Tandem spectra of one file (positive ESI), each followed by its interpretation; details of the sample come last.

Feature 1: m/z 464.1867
89.0591|4
105.0333|13 "C7H5O+"
125.0969|3
149.0220|32 "C8H5O3+"
149.0584|100 "C9H9O2+"
150.0616|12
193.0842|7
233.0742|3
243.0582|3
249.1056|2
381.0901|3
461.2534|4
Best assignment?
Likely formula C23H26O9 ([M+NH4]+, ion C23H30NO9+). Class: Benzene and substituted derivatives. A better scan would help confirm this. (p = 0.89). It comes off at 5.2 min.
Structure candidates for C23H26O9 [M+NH4]+, most likely first: O=C(OCCOCCOC(=O)c1ccccc1C(=O)OCCOCCO)c1ccccc1 (in silico): 0.07; O=C(OCCOCCOCCOCCOC(=O)c1ccccc1C(=O)O)c1ccccc1 (in silico): 0.06; something else: 0.87

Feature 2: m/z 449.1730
97.1012|4 "C7H13+"
105.0326|15
121.1004|4
125.0954|8
139.1114|6
149.0222|28
149.0584|100
150.0253|4
150.0612|15
171.1006|3
189.1120|3
193.0851|4
203.1277|4 "C10H19O4+"
227.1264|5
229.0657|25
241.1399|9 "C11H22NaO4+"
245.1344|4
327.1382|19
328.1411|5
447.2331|7
447.2650|7
449.1743|99
Which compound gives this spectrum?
Ion formula probably C21H30NaO9+. A better scan would help confirm this. (p = 0.61). It comes off at 5.2 min.

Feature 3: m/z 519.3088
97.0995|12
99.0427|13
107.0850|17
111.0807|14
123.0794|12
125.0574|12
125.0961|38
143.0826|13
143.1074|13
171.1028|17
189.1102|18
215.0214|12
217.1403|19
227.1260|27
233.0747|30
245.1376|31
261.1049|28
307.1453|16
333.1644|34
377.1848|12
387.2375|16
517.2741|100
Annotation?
No annotation. It comes off at 5.3 min.

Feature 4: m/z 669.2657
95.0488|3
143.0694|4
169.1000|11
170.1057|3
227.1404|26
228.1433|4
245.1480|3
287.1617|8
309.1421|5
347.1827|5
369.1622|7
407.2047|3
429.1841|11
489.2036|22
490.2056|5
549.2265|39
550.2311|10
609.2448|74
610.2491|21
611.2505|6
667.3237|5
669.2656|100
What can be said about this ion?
Precursor loses C2H4O2 to 609.2448, C6H12O6 to 489.2036. It comes off at 5.3 min.

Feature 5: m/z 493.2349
99.0439|11 "C5H7O2+"
107.0840|10
119.0844|11
121.1014|9 "C9H13+"
125.0944|14 "C6H14NaO+"
137.0951|10
163.1100|10 "C9H16NaO+"
165.0903|12
233.0781|21 "C11H14NaO4+"
245.1401|13 "C12H21O5+"
249.1063|62
249.1440|11 "C13H22NaO3+"
267.0508|13
267.1142|10
285.0624|14
303.1936|20
305.1360|20
490.2457|12
490.2863|10
490.3329|11
491.2549|61
493.2376|100 "C24H38NaO9+ (precursor)"
Which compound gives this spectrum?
Ion formula probably C24H38NaO9+. A better scan would help confirm this. (p = 0.53). It comes off at 5.3 min.

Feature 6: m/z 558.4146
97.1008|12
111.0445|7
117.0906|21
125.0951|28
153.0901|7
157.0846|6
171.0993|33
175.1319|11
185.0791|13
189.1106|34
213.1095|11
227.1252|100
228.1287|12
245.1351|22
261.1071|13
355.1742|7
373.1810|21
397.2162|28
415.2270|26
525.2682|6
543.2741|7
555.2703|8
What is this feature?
Ion formula probably C27H60NO10+. This ion alone may not settle the call. Much of the strong signal is not assigned to this ion. It comes off at 5.4 min.

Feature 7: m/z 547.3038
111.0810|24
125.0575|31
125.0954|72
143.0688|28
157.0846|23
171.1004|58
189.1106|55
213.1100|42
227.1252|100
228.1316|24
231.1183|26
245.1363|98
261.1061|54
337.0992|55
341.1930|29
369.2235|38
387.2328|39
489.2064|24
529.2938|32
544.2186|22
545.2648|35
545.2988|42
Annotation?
Precursor loses H2O to 529.2938. It comes off at 5.4 min.

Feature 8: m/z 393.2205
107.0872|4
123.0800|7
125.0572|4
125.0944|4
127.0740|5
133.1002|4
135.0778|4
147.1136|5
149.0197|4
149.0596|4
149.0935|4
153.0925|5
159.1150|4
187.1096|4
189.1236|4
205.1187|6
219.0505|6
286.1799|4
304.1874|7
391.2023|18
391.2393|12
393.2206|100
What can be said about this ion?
Low-mass fragments fit 107.0872 C8H11+. It comes off at 5.4 min.

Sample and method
Mass spectrometer: maXis
Material: swab
Project: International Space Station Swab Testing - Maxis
Keywords: International Space Station, ISS, Swabs, Test
